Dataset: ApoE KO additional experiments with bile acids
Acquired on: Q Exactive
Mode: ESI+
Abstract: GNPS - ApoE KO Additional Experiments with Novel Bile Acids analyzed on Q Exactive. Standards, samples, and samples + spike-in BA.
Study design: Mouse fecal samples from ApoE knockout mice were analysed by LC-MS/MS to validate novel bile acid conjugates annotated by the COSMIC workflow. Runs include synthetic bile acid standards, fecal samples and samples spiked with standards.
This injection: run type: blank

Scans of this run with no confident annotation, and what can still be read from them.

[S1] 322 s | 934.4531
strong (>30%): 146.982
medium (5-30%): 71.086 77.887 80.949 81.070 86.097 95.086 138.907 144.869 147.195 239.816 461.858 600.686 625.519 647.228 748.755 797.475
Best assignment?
By mass alone: 95.086 C7H11+, 81.070 C6H9+.

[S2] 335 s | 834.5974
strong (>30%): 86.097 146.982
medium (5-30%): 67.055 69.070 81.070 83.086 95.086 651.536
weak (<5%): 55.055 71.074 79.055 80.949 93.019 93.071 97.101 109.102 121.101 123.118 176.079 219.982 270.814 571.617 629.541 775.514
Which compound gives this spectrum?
Likely formula C46H86NO8P ([M+Na]+, ion C46H86NNaO8P+). Likely class: Glycerophospholipids.
Peak assignments: 55.055: C4H7+; 67.055: C5H7+; 69.070: C5H9+; 81.070: C6H9+; 83.086: C6H11+; 86.097: C5H12N+; 95.086: C7H11+; 97.101: C7H13+; 109.102: C8H13+; 146.982: C2H5NaO4P+; 651.536: C43H71O4+

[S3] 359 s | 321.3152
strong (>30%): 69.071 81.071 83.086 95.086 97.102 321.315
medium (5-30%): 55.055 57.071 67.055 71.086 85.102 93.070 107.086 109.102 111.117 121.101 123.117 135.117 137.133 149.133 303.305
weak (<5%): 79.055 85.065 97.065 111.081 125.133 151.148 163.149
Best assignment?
Likely formula C22H42O2 ([M+H-H2O]+, ion C22H41O+). Likely class: Fatty Acyls.
Peak assignments: 55.055: C4H7+; 57.071: C4H9+; 67.055: C5H7+; 69.071: C5H9+; 71.086: C5H11+; 79.055: C6H7+; 81.071: C6H9+; 83.086: C6H11+; 85.065: C5H9O+; 85.102: C6H13+; 93.070: C7H9+; 95.086: C7H11+; 97.065: C6H9O+; 97.102: C7H13+; 107.086: C8H11+; 109.102: C8H13+; 111.081: C7H11O+; 111.117: C8H15+; 121.101: C9H13+; 123.117: C9H15+; 125.133: C9H17+; 135.117: C10H15+; 137.133: C10H17+; 149.133: C11H17+; 151.148: C11H19+; 163.149: C12H19+; 303.305: C22H39+; 321.315: C22H41O+ precursor

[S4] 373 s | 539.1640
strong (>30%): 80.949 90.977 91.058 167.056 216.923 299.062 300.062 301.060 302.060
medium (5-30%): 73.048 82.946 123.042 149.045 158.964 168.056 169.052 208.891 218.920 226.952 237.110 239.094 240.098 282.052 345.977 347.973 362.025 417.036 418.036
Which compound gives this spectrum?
By mass alone: 168.056 C10H6N3+, 149.045 C5H9O5+.

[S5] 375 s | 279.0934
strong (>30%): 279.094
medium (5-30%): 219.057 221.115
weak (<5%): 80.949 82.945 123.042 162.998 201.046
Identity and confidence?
Ion formula probably C18H16OP+.

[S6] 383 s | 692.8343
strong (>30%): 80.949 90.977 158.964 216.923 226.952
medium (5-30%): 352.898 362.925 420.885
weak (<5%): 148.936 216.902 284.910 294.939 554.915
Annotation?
Likely inorganic or metal-containing ion.

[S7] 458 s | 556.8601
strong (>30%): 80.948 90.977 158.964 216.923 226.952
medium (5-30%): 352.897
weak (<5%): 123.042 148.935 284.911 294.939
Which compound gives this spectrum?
Likely inorganic or metal-containing ion.

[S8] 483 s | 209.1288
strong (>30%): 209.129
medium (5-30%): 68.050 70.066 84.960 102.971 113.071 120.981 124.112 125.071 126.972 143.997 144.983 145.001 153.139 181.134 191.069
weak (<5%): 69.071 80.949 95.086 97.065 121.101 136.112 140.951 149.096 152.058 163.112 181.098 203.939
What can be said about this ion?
Ion formula probably C11H17N2O2+. A better scan would help confirm this.
Peak assignments: 68.050: C4H6N+; 69.071: C5H9+; 70.066: C4H8N+; 95.086: C7H11+; 97.065: C6H9O+; 113.071: C5H9N2O+; 121.101: C9H13+; 124.112: C8H14N+; 125.071: C6H9N2O+; 136.112: C9H14N+; 149.096: C10H13O+; 152.058: C7H8N2O2+•; 153.139: C9H17N2+; 181.098: C9H13N2O2+; 181.134: C10H17N2O+; 209.129: C11H17N2O2+ precursor
